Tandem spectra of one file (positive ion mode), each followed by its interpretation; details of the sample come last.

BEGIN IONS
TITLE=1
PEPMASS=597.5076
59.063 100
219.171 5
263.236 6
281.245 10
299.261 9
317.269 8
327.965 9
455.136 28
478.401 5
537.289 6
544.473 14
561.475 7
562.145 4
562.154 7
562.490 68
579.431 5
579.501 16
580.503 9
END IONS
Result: Tentative composition C36H69O6+. This scan alone may not settle the call. RT 180 s.

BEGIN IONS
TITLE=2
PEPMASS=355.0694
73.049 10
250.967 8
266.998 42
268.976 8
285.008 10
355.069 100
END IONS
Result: Reads as siloxane background ion. Confidence 0.95. RT 181 s.

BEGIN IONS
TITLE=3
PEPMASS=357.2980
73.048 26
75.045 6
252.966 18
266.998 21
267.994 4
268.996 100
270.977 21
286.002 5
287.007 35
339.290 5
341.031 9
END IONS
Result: The ion is C21H41O4+. This scan alone may not settle the call. RT 181 s.

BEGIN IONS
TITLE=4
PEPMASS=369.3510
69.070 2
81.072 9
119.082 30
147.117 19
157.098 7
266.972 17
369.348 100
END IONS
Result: Small ions: 147.117 C11H15+, 69.070 C5H9+. RT 181 s.

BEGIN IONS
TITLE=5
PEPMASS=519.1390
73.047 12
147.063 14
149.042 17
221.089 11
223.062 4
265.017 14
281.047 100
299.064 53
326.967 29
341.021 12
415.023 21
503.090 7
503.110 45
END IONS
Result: Reads as siloxane background ion. This scan alone may not settle the call. Confidence 0.93. RT 182 s.

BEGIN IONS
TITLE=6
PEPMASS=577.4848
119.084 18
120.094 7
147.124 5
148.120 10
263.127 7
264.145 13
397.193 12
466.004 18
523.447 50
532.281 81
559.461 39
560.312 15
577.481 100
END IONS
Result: Tentative composition C36H65O5+. This scan alone may not settle the call. RT 182 s.

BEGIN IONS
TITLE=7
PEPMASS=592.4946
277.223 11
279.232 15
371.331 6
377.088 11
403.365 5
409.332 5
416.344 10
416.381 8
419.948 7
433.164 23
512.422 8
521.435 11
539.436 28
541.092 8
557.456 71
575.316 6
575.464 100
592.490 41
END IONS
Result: Ion C36H66NO5+, likely [M+NH4]+ of C36H62O5; structure open. Confidence 0.73. RT 182 s.
Assigned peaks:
  279.232 C18H31O2+
  371.331 C26H43O+
  409.332 C25H45O4+
  521.435 C36H57O2+
  557.456 C36H61O4+
  575.464 C36H63O5+
  592.490 C36H66NO5+ precursor

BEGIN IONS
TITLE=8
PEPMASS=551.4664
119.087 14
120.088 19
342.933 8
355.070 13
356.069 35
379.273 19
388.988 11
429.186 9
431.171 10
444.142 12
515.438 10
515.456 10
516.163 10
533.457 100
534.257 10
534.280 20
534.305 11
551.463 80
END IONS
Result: Tentative composition C34H63O5+. This scan alone may not settle the call. RT 186 s.

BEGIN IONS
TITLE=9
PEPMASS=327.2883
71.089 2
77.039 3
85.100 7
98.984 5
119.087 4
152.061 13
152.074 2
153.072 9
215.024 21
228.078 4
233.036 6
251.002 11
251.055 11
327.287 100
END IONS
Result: Tentative composition C20H39O3+. This scan alone may not settle the call. RT 189 s.

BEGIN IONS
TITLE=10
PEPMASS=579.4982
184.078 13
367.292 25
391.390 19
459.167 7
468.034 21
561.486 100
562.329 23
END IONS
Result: Tentative composition C36H67O5+. RT 191 s.

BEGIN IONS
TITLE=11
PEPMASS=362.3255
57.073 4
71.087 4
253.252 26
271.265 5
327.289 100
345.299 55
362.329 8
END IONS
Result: Probably MG 17:0, C20H40O4, as [M+NH4]+. Confidence 0.83. RT 192 s.
Assigned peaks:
  253.252 C17H33O+
  327.289 C20H39O3+
  345.299 C20H41O4+
  362.329 C20H44NO4+ precursor

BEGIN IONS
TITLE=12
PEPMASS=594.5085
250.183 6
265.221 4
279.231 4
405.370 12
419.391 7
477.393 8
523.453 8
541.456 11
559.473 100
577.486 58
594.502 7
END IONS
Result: Ion C36H68NO5+, likely [M+NH4]+ of C36H64O5; structure open. Confidence 0.85. RT 192 s.
Assigned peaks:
  279.231 C18H31O2+
  405.370 C27H49O2+
  477.393 C30H53O4+
  523.453 C36H59O2+
  559.473 C36H63O4+
  577.486 C36H65O5+
  594.502 C36H68NO5+ precursor

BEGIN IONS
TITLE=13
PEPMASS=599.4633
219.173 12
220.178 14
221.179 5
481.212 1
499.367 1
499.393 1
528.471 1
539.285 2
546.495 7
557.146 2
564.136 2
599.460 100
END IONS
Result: Ion C36H64NaO5+, likely [M+Na]+ of C36H64O5; structure open. This ion alone may not settle the call. Confidence 0.82. RT 192 s.

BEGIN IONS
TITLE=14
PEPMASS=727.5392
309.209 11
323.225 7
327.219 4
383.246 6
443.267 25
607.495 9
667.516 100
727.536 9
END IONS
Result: Precursor loses C2H4O2 to 667.516. Ranked ion formulas (unconfirmed): C40H76N2O7P+, score 0.09. RT 193 s.

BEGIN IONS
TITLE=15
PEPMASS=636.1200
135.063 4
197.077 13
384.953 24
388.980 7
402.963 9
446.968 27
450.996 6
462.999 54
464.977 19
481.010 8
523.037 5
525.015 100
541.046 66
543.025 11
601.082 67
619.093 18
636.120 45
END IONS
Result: Precursor loses NH3 to 619.093, H2O + NH3 to 601.082. RT 198 s.

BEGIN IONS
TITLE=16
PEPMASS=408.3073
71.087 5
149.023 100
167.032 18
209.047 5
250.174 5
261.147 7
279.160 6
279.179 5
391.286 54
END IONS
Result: Ion C24H42NO4+, likely [M+NH4]+ of C24H38O4; structure open. Class: Benzene and substituted derivatives. Confidence 0.87. RT 202 s.
Chance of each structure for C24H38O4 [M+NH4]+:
  Bis(2-ethylhexyl) terephthalate, CCCCC(CC)COC(=O)c1ccc(C(=O)OCC(CC)CCCC)cc1, p=30%
  bis(2-ethylhexyl) benzene-1,3-dicarboxylate, CCCCC(CC)COC(=O)c1cccc(C(=O)OCC(CC)CCCC)c1, p=9%
  dioctyl benzene-1,4-dicarboxylate, CCCCCCCCOC(=O)c1ccc(C(=O)OCCCCCCCC)cc1, p=6%
  bis(6-methylheptyl) benzene-1,3-dicarboxylate, CC(C)CCCCCOC(=O)c1cccc(C(=O)OCCCCCC(C)C)c1, p=4%
  dioctyl benzene-1,3-dicarboxylate, CCCCCCCCOC(=O)c1cccc(C(=O)OCCCCCCCC)c1, p=4%
  none of these, p=47%
Assigned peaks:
  149.023 C8H5O3+
  279.160 C16H23O4+
  391.286 C24H39O4+

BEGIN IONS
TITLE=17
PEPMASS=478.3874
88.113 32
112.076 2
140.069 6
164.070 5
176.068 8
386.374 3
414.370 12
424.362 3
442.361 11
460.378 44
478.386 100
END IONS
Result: The ion is C29H52NO4+. This scan alone may not settle the call. Confidence 0.96. RT 205 s.
Assigned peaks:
  112.076 C6H10NO+
  164.070 C9H10NO2+
  460.378 C29H50NO3+
  478.386 C29H52NO4+ precursor

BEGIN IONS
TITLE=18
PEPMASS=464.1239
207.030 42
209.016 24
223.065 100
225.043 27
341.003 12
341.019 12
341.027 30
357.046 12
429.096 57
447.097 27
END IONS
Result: Reads as siloxane background ion. Confidence 0.95. RT 208 s.

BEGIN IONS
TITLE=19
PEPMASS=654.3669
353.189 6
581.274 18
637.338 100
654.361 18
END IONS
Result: Ranked ion formulas (unconfirmed): C34H56NO9S+, score 0.24. RT 208 s.

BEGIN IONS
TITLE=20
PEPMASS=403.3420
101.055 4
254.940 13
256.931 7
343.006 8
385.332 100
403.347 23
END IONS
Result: Ion C23H47O5+, likely [M+H]+ of C23H46O5; structure open. Class: Fatty Acyls. This scan alone may not settle the call. Confidence 0.86. RT 210 s.
Chance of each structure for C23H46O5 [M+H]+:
  [3-hydroxy-2,2-bis(hydroxymethyl)propyl] octadecanoate, CCCCCCCCCCCCCCCCCC(=O)OCC(CO)(CO)CO, p=18%
  CC(CCC(C(=O)OCC(CO)(CO)CO)C(C)CC(C)(C)C)CC(C)(C)C, p=5%
  none of these, p=77%
Assigned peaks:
  385.332 C23H45O4+

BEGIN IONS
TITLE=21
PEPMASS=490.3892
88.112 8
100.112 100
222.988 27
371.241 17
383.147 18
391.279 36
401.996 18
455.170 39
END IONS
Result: Small ions: 100.112 C6H14N+, 88.112 C5H14N+. RT 211 s.

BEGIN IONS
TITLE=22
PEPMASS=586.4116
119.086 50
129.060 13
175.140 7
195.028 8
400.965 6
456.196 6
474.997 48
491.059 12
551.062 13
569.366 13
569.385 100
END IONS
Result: Precursor loses NH3 to 569.385. Small ions: 119.086 C9H11+. RT 211 s.

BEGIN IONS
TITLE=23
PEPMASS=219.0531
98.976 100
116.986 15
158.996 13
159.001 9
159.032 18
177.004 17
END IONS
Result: Reads as metal adduct ion. Confidence 0.60. RT 212 s.

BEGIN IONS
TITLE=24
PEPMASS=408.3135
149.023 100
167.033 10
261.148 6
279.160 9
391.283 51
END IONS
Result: Ion C24H42NO4+, likely [M+NH4]+ of C24H38O4; structure open. Class: Benzene and substituted derivatives. Confidence 0.87. RT 212 s.
Chance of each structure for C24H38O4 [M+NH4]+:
  Bis(2-ethylhexyl) terephthalate, CCCCC(CC)COC(=O)c1ccc(C(=O)OCC(CC)CCCC)cc1, p=30%
  bis(2-ethylhexyl) benzene-1,3-dicarboxylate, CCCCC(CC)COC(=O)c1cccc(C(=O)OCC(CC)CCCC)c1, p=9%
  dioctyl benzene-1,4-dicarboxylate, CCCCCCCCOC(=O)c1ccc(C(=O)OCCCCCCCC)cc1, p=6%
  bis(6-methylheptyl) benzene-1,3-dicarboxylate, CC(C)CCCCCOC(=O)c1cccc(C(=O)OCCCCCC(C)C)c1, p=4%
  dioctyl benzene-1,3-dicarboxylate, CCCCCCCCOC(=O)c1cccc(C(=O)OCCCCCCCC)c1, p=4%
  none of these, p=47%
Assigned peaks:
  149.023 C8H5O3+
  279.160 C16H23O4+
  391.283 C24H39O4+

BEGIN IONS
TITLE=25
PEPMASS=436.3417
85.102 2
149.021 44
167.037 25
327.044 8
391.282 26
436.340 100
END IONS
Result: Tentative composition C26H46NO4+. RT 213 s.

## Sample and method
Run type: pooled QC
Study: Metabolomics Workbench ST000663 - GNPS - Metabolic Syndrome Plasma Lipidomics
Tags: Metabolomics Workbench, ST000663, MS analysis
